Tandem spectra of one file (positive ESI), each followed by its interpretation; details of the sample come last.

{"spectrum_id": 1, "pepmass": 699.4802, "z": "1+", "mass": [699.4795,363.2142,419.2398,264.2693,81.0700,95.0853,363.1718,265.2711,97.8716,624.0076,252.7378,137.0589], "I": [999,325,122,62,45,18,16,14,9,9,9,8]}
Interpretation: Best ion formula, uncertain: C40H68NaO8+. Retention time: 917 s.
Peak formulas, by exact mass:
- m/z 81.0700 C6H9+
- m/z 95.0853 C7H11+
- m/z 363.2142 C19H32NaO5+
- m/z 419.2398 C22H36NaO6+
- m/z 699.4795 precursor

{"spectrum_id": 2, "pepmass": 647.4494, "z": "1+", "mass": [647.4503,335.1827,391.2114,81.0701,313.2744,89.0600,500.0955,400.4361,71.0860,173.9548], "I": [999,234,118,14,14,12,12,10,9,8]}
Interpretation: Ion C36H64NaO8+, likely [M+Na]+ of C36H64O8; structure open. Retention time: 910 s.
Peak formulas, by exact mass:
- m/z 81.0701 C6H9+
- m/z 313.2744 C19H37O3+
- m/z 335.1827 C17H28NaO5+
- m/z 647.4503 precursor

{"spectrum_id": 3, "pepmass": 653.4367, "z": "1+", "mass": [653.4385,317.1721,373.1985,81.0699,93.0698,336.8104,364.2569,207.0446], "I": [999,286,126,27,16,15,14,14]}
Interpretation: Tentative formulas, best first: C35H61N2O9+, score 0.29. Fragments with one fitting formula: 93.0698 C7H9+, 81.0699 C6H9+. Retention time: 920 s.

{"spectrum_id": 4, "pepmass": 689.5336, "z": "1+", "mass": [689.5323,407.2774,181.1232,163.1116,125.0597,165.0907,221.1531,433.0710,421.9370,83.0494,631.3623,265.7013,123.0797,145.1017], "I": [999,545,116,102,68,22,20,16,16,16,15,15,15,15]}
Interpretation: Fragments with one fitting formula: 163.1116 C11H15O+, 125.0597 C7H9O2+. Retention time: 883 s.

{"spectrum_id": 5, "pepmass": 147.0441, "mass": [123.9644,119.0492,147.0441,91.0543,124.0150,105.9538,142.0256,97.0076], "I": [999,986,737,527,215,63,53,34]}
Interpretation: The ion is C9H7O2+. Retention time: 936 s.
Peak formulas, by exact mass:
- m/z 91.0543 C7H7+ (loss of C2O2)
- m/z 119.0492 C8H7O+ (loss of CO)
- m/z 147.0441 precursor

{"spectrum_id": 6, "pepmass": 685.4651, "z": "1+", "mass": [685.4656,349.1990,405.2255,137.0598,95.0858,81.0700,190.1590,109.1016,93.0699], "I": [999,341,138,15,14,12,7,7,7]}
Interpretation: Best ion formula, uncertain: C39H66NaO8+. Retention time: 905 s.
Chance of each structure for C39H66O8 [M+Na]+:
- 5% CCCCCC=CCC=CCCCCCCCC(=O)OCC(O)COC(=O)CC=CCC1C(O)CC(O)C1C=CC(O)CCCCC (in silico)
- 4% CCCCCC=CCC=CCCCCCCCC(=O)OC(CO)COC(=O)CC=CCC1C(O)CC(O)C1C=CC(O)CCCCC (in silico)
- 3% CCCCCC=CCC=CCCCCCCCC(=O)OCC(CO)OC(=O)CC=CCC1C(O)CC(O)C1C=CC(O)CCCCC (in silico)
- 88% other
Peak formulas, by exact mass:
- m/z 95.0858 C7H11+
- m/z 137.0598 C8H9O2+
- m/z 349.1990 C18H30NaO5+
- m/z 685.4656 precursor

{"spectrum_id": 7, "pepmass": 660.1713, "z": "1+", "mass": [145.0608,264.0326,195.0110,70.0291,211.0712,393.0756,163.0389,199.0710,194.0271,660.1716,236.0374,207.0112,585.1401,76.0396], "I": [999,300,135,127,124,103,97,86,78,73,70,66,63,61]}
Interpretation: Ion C26H34N3O15S+, likely [M+H]+ of C26H33N3O15S; structure open. Class: Carboxylic acids and derivatives. Retention time: 935 s.
Peak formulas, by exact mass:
- m/z 70.0291 C3H4NO+
- m/z 76.0396 C2H6NO2+
- m/z 145.0608 C5H9N2O3+
- m/z 163.0389 C9H7O3+
- m/z 194.0271 C9H8NO2S+
- m/z 195.0110 C9H7O3S+
- m/z 199.0710 C8H11N2O4+
- m/z 207.0112 C10H7O3S+
- m/z 211.0712 C9H11N2O4+
- m/z 236.0374 C11H10NO3S+
- m/z 264.0326 C12H10NO4S+
- m/z 393.0756 C17H17N2O7S+
- m/z 585.1401 C24H29N2O13S+ (loss of C2H5NO2)
- m/z 660.1716 precursor

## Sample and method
Species: Solanum lycopersicum
Instrument: Q Exactive
Material: Stem
Method: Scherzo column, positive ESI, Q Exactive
Extract: methanol-water (1:1)
Project: Tomato Endophyte Positive Mode
